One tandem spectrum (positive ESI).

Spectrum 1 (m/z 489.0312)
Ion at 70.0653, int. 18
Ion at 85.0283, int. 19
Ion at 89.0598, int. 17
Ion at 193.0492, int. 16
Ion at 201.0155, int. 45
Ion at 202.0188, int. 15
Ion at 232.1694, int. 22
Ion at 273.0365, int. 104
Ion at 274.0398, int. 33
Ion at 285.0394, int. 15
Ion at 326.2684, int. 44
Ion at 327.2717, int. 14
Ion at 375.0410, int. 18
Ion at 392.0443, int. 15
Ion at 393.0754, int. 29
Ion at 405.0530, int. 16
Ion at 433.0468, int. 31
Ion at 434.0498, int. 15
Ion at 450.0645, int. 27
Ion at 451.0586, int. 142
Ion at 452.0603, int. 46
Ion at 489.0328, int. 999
Small ions: 89.0598 C4H9O2+, 85.0283 C4H5O2+, 70.0653 C4H8N+. No confident formula. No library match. tR 3.0 min.

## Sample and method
Source given for the study: environmental samples
Mass spectrometer: Q Exactive
Study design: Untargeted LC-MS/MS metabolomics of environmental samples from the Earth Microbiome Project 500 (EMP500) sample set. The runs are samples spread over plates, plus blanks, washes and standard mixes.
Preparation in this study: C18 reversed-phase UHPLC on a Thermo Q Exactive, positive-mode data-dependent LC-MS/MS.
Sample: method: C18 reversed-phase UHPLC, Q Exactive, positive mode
Study: EMP 500 Metabolomics
Repository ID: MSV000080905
